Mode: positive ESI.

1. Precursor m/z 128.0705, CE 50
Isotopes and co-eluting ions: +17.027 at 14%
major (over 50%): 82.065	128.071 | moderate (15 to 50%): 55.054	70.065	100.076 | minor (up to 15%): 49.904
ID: C6H10NO2+; most likely C6H9NO2 as [M+H]+. No structure assigned. (p = 0.85). Elutes at 720 s.
Fragment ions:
  128.071: precursor
  100.076: C5H10NO+ (loss of CO)
  82.065: C5H8N+ (loss of CH2O2)
  70.065: C4H8N+ (loss of C2H2O2)
  55.054: C4H7+ (loss of C2H3NO2)

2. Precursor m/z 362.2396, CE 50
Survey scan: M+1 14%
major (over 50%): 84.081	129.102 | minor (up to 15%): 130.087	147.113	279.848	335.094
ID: Ranked ion formulas (unconfirmed): C15H32N5O5+ (score 0.77, explains 70%). Top candidate: [M+H]+ of C15H31N5O5. Assuming C15H32N5O5+: fragment formulas: 147.113 C6H15N2O2+, 129.102 C6H13N2O+, 84.081 C5H10N+. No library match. Elutes at 724 s.

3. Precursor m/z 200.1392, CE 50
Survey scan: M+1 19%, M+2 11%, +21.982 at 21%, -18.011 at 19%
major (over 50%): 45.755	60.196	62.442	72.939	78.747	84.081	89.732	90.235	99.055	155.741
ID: Tentative composition C9H18N3O2+. Some main peaks are unassigned, so the spectrum may be mixed. Elutes at 725 s.

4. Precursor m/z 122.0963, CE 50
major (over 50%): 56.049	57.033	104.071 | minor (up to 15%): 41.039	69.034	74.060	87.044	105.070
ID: The ion is C8H12N+. The spectrum may be mixed. Elutes at 726 s.

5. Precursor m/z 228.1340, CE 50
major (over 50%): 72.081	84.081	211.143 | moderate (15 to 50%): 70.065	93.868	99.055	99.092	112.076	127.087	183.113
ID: The ion is C10H18N3O3+. This ion alone may not settle the call. (p = 0.97) The spectrum may be mixed. Elutes at 725 s.
Fragment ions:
  183.113: C9H15N2O2+ (loss of CH3NO)
  127.087: C6H11N2O+
  112.076: C6H10NO+
  99.092: C5H11N2+
  99.055: C4H7N2O+
  84.081: C5H10N+
  72.081: C4H10N+
  70.065: C4H8N+

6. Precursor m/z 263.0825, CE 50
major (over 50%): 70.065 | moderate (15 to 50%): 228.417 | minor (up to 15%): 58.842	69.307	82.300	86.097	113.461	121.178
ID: Tentative composition C8H20KN2O3S+. This ion alone may not settle the call. (p = 0.85) The spectrum may be mixed. Elutes at 725 s.
Fragment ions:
  86.097: C5H12N+
  70.065: C4H8N+

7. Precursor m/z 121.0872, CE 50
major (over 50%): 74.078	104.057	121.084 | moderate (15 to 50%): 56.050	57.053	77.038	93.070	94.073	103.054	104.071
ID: Small ions: 93.070 C7H9+, 77.038 C6H5+, 56.050 C3H6N+. No formula scored well. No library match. The spectrum may be mixed. Elutes at 714 s.

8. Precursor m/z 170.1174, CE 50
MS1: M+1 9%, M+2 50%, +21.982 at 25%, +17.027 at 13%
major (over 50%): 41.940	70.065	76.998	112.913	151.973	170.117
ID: The ion is C9H16NO2+. Some main peaks are unassigned, so the spectrum may be mixed. Elutes at 723 s.

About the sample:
MS platform: Thermo Orbitrap Exploris 240
Run details: run type: blank; material: Bacterial cells
Study: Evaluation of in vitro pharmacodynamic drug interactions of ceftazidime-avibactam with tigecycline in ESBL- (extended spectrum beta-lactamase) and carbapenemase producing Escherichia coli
